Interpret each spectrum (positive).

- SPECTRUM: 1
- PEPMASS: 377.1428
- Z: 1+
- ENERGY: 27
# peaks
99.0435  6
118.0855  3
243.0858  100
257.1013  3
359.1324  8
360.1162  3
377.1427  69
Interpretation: [M+H]+ of C17H20N4O6, probably Riboflavin, Cc1cc2nc3c(=O)[nH]c(=O)nc-3n(CC(O)C(O)C(O)CO)c2cc1C. Class: Pteridines and derivatives. Eluted at 0.6 min.
Ranked candidates for C17H20N4O6 [M+H]+: Riboflavin, Cc1cc2nc3c(=O)[nH]c(=O)nc-3n(CC(O)C(O)C(O)CO)c2cc1C, p=88%; something else, p=12%
Assigned peaks: 99.0435 = C5H7O2+; 359.1324 = C17H19N4O5+; 377.1427 = C17H21N4O6+ (precursor)

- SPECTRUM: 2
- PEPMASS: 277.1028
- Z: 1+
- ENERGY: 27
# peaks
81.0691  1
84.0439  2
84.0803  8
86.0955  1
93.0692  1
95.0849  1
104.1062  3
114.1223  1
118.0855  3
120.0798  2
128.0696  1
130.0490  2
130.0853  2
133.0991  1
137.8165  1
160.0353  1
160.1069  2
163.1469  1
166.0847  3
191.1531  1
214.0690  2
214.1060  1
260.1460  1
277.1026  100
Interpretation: Tentatively .gamma.-Glutamyl-L-glutamic Acid, NC(CCC(=O)NC(CCC(=O)O)C(=O)O)C(=O)O or a related isomer (C10H16N2O7, [M+H]+). The call may need more than this one scan. Eluted at 0.6 min.
Ranked candidates for C10H16N2O7 [M+H]+: .gamma.-Glutamyl-L-glutamic Acid, NC(CCC(=O)NC(CCC(=O)O)C(=O)O)C(=O)O, p=31%; Glu-glu, NC(CCC(=O)O)C(=O)NC(CCC(=O)O)C(=O)O, p=5%; something else, p=64%
Assigned peaks: 81.0691 = C6H9+; 84.0439 = C4H6NO+; 84.0803 = C5H10N+; 86.0955 = C5H12N+; 93.0692 = C7H9+; 95.0849 = C7H11+; 104.1062 = C5H14NO+; 118.0855 = C5H12NO2+; 120.0798 = C8H10N+; 128.0696 = C6H10NO2+; 130.0490 = C5H8NO3+; 130.0853 = C6H12NO2+; 166.0847 = C9H12NO2+; 214.0690 = C9H12NO5+; 277.1026 = C10H17N2O7+ (precursor)

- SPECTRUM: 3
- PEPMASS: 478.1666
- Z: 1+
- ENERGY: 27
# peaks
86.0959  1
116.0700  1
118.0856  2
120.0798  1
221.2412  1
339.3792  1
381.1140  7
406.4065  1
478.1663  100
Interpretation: Tentative formulas, best first: C18H28N3O12+ (76% of fragment height); C30H24NO5+ (76% of fragment height). Fragments with one fitting formula: 118.0856 C5H12NO2+, 116.0700 C5H10NO2+, 86.0959 C5H12N+. Possible markers: 86.0959 (leucine or isoleucine immonium). Eluted at 0.6 min.

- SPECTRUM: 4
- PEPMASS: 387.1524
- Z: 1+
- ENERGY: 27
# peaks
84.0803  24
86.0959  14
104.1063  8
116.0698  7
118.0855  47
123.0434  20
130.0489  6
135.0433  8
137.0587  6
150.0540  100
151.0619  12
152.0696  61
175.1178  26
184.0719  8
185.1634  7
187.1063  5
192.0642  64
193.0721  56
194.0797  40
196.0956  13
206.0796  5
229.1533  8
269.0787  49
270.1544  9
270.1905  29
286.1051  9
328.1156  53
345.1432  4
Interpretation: Tentatively N-Acetyldopamine dimer-3, CC(=O)NCCc1ccc2c(c1)OC(NC(C)=O)C(c1ccc(O)c(O)c1)O2 or a related isomer (C20H22N2O6, [M+H]+). Class: Benzodioxanes. This scan alone may not settle the call. Eluted at 0.6 min.
Ranked candidates for C20H22N2O6 [M+H]+: N-Acetyldopamine dimer-3, CC(=O)NCCc1ccc2c(c1)OC(NC(C)=O)C(c1ccc(O)c(O)c1)O2, p=31%; N-Acetyldopamine dimer-1, CC(=O)NCCc1ccc2c(c1)OC(c1ccc(O)c(O)c1)C(NC(C)=O)O2, p=29%; something else, p=40%
Assigned peaks: 84.0803 = C5H10N+; 86.0959 = C5H12N+; 104.1063 = C5H14NO+; 116.0698 = C5H10NO2+; 118.0855 = C5H12NO2+; 123.0434 = C7H7O2+; 130.0489 = C5H8NO3+; 135.0433 = C8H7O2+; 137.0587 = C8H9O2+; 150.0540 = C8H8NO2+; 152.0696 = C8H10NO2+; 187.1063 = C8H15N2O3+; 192.0642 = C10H10NO3+; 194.0797 = C10H12NO3+; 196.0956 = C10H14NO3+; 206.0796 = C11H12NO3+; 269.0787 = C16H13O4+; 286.1051 = C16H16NO4+; 328.1156 = C18H18NO5+; 345.1432 = C18H21N2O5+

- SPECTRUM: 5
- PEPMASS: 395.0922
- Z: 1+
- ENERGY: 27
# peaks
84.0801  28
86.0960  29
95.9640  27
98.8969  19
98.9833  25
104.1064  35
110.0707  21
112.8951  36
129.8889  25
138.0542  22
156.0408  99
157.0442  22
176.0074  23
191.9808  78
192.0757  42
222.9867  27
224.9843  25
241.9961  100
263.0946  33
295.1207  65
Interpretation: Fragments with one fitting formula: 104.1064 C5H14NO+, 86.0960 C5H12N+, 84.0801 C5H10N+. Possible markers: 104.1064 (choline), 86.0960 (leucine or isoleucine immonium), 84.0801 (lysine or pipecolate immonium). Eluted at 0.6 min.

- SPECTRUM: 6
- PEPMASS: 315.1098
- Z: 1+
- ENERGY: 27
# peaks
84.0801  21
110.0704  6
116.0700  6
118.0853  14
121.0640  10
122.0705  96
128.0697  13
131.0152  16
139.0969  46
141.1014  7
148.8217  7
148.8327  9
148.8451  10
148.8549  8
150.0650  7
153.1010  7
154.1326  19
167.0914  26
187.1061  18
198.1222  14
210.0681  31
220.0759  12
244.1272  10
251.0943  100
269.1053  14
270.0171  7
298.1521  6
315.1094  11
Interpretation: Neutral losses: CH2O2 + H2O to 251.0943. Fragments with one fitting formula: 118.0853 C5H12NO2+, 116.0700 C5H10NO2+, 84.0801 C5H10N+. Possible markers: 84.0801 (lysine or pipecolate immonium). Eluted at 0.6 min.

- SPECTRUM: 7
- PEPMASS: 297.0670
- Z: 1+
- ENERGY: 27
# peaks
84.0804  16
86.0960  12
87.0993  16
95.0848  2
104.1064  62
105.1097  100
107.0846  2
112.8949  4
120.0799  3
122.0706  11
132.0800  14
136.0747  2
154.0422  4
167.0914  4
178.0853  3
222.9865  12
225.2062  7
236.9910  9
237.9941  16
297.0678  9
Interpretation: Fragments with one fitting formula: 132.0800 C9H10N+, 86.0960 C5H12N+, 84.0804 C5H10N+. Possible markers: 84.0804 (lysine or pipecolate immonium). Eluted at 0.6 min.

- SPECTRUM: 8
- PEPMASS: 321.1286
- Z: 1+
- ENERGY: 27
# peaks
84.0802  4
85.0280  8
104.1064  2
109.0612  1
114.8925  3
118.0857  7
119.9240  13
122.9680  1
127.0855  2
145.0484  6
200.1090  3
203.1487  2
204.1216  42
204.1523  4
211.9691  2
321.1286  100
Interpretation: Fragments with one fitting formula: 118.0857 C5H12NO2+, 104.1064 C5H14NO+, 85.0280 C4H5O2+, 84.0802 C5H10N+. Eluted at 0.6 min.

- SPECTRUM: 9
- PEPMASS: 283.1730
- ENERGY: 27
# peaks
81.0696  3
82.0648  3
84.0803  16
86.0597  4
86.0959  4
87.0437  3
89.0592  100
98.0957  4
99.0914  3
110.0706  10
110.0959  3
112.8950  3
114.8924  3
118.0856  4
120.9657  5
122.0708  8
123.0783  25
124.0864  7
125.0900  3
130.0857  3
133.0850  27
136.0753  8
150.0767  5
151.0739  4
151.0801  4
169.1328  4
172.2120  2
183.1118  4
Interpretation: Fragments with one fitting formula: 89.0592 C4H9O2+, 84.0803 C5H10N+. Possible markers: 89.0592 (polyethylene glycol unit), 84.0803 (lysine or pipecolate immonium). Eluted at 0.6 min.

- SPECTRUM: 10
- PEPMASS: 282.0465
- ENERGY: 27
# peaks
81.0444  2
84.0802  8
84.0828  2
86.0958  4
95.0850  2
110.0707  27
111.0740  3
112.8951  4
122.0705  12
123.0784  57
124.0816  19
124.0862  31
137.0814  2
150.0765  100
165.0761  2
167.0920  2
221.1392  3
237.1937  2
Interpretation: No confident match or formula. The spectrum may be mixed. Eluted at 0.6 min.

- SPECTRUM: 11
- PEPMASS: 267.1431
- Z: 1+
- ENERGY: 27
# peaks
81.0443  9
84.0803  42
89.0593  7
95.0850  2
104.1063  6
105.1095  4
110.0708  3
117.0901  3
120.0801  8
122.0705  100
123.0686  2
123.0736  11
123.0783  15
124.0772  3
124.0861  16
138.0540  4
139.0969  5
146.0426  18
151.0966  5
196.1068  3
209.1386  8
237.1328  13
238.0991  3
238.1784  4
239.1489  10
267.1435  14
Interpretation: Tentative composition C12H19N4O3+. The spectrum may be mixed. Eluted at 0.6 min.
Assigned peaks: 81.0443 = C4H5N2+; 84.0803 = C5H10N+; 104.1063 = C5H14NO+; 120.0801 = C8H10N+; 122.0705 = C6H8N3+; 124.0861 = C6H10N3+; 139.0969 = C6H11N4+; 151.0966 = C7H11N4+; 209.1386 = C10H17N4O+; 237.1328 = C11H17N4O2+; 239.1489 = C11H19N4O2+; 267.1435 = C12H19N4O3+ (precursor)

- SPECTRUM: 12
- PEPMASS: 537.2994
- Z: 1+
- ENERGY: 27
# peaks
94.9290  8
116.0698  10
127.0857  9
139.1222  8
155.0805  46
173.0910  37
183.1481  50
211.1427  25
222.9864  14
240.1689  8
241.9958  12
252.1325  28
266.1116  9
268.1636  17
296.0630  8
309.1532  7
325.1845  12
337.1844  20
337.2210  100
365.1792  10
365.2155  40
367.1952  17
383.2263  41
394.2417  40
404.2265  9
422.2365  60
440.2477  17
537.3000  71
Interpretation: Tentatively CCC(C)C(NC(=O)C1CCCN1C(=O)CNC(=O)C1CCCN1)C(=O)NCC(=O)N1CCCC1C(=O)O or a related isomer (C25H40N6O7, [M+H]+). Class: Polypeptides. Eluted at 0.6 min.
Ranked candidates for C25H40N6O7 [M+H]+: CCC(C)C(NC(=O)C1CCCN1C(=O)CNC(=O)C1CCCN1)C(=O)NCC(=O)N1CCCC1C(=O)O, p=29%; CC(C)CC(NC(=O)C1CCCN1C(=O)CNC(=O)C1CCCN1)C(=O)NCC(=O)N1CCCC1C(=O)O (in silico), p=7%; something else, p=64%
Assigned peaks: 116.0698 = C5H10NO2+; 127.0857 = C6H11N2O+; 139.1222 = C8H15N2+; 155.0805 = C7H11N2O2+; 173.0910 = C7H13N2O3+; 183.1481 = C10H19N2O+; 211.1427 = C11H19N2O2+; 240.1689 = C12H22N3O2+; 252.1325 = C12H18N3O3+; 266.1116 = C12H16N3O4+; 268.1636 = C13H22N3O3+; 309.1532 = C14H21N4O4+; 325.1845 = C15H25N4O4+; 337.1844 = C16H25N4O4+; 365.1792 = C17H25N4O5+; 367.1952 = C17H27N4O5+; 383.2263 = C18H31N4O5+; 394.2417 = C19H32N5O4+; 404.2265 = C20H30N5O4+; 422.2365 = C20H32N5O5+; 440.2477 = C20H34N5O6+; 537.3000 = C25H41N6O7+ (precursor)

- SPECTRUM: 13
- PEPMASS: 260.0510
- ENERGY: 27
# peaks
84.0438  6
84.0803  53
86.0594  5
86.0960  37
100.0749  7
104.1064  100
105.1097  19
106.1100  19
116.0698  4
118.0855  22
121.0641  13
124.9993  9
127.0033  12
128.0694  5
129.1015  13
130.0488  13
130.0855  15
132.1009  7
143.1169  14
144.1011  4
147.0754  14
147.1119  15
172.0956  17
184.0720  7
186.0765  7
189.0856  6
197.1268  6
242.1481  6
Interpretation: Fragments with one fitting formula: 118.0855 C5H12NO2+, 104.1064 C5H14NO+, 86.0594 C4H8NO+, 84.0438 C4H6NO+. Possible markers: 104.1064 (choline). The spectrum may be mixed. Eluted at 0.6 min.

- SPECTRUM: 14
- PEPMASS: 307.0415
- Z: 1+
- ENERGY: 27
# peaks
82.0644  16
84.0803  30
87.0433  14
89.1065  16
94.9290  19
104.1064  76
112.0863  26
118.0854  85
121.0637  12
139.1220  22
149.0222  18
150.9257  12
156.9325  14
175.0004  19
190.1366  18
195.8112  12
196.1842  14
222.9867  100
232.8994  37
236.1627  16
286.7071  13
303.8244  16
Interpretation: Fragments with one fitting formula: 104.1064 C5H14NO+, 89.1065 C4H13N2+, 87.0433 C4H7O2+, 84.0803 C5H10N+. Possible markers: 104.1064 (choline), 84.0803 (lysine or pipecolate immonium). Eluted at 0.6 min.

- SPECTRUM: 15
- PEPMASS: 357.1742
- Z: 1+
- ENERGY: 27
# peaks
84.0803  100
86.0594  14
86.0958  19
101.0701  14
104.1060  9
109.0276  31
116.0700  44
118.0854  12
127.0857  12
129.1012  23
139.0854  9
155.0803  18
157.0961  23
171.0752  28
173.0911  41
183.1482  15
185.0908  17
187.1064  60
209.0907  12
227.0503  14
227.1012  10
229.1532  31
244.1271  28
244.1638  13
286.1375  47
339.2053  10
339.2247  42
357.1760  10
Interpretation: Tentative composition C15H25N4O6+. The spectrum may be mixed. Eluted at 0.7 min.
Assigned peaks: 84.0803 = C5H10N+; 86.0594 = C4H8NO+; 86.0958 = C5H12N+; 101.0701 = C4H9N2O+; 104.1060 = C5H14NO+; 109.0276 = C6H5O2+; 116.0700 = C5H10NO2+; 118.0854 = C5H12NO2+; 127.0857 = C6H11N2O+; 129.1012 = C6H13N2O+; 139.0854 = C7H11N2O+; 155.0803 = C7H11N2O2+; 157.0961 = C7H13N2O2+; 171.0752 = C7H11N2O3+; 173.0911 = C7H13N2O3+; 183.1482 = C10H19N2O+; 185.0908 = C8H13N2O3+; 187.1064 = C8H15N2O3+; 209.0907 = C10H13N2O3+; 227.1012 = C10H15N2O4+; 229.1532 = C11H21N2O3+; 244.1271 = C10H18N3O4+; 244.1638 = C11H22N3O3+; 286.1375 = C12H20N3O5+; 357.1760 = C15H25N4O6+ (precursor)

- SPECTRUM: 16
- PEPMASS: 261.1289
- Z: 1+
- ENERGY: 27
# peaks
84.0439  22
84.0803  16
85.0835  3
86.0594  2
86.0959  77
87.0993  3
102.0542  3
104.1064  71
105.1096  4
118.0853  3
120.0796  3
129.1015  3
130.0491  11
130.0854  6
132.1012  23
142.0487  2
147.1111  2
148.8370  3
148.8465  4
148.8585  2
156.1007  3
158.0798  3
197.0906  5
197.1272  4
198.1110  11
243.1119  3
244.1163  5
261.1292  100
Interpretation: Unknown. The spectrum may be mixed. Eluted at 0.7 min.

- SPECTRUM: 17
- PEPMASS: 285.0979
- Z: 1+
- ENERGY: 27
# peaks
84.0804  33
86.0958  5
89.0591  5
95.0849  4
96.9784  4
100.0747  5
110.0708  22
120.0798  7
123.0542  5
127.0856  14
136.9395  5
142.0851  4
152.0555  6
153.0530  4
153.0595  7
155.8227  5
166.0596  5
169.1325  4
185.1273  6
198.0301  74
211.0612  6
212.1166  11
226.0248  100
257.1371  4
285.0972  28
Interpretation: Tentative formulas, best first: C14H13N4O3+ (74% of fragment height). Neutral losses: C3H9N to 226.0248. Fragments with one fitting formula: 86.0958 C5H12N+, 84.0804 C5H10N+. Possible markers: 84.0804 (lysine or pipecolate immonium). Eluted at 0.7 min.

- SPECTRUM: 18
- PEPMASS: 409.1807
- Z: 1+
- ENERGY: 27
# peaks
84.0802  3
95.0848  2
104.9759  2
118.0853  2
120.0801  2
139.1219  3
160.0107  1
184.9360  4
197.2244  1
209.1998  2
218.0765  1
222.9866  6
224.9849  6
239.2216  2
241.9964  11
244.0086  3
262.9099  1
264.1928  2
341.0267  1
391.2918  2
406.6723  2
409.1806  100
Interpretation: Fragments with one fitting formula: 120.0801 C8H10N+, 118.0853 C5H12NO2+, 95.0848 C7H11+, 84.0802 C5H10N+. Possible markers: 84.0802 (lysine or pipecolate immonium). Eluted at 0.7 min.

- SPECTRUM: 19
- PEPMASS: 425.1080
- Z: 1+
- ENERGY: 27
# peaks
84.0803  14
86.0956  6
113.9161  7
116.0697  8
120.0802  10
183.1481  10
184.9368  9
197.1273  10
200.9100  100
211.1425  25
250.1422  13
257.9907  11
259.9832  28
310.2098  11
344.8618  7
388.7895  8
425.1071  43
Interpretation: Fragments with one fitting formula: 120.0802 C8H10N+, 116.0697 C5H10NO2+, 86.0956 C5H12N+, 84.0803 C5H10N+. Eluted at 0.7 min.

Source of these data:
Organism or sample type: Helicoverpa armigera
MS platform: Thermo Fusion Tribrid Orbitrap
Sample metadata: medium: artificial diet; treatment: artificial diet with rCanPI-7 protease inhibitor; material: whole larvae; method: positive mode; time: mid response (12-24 h); chromatography: Reversed phase; ACQUITY UPLC HSS T3 (100 x 2.1mm,1.8um)
Project: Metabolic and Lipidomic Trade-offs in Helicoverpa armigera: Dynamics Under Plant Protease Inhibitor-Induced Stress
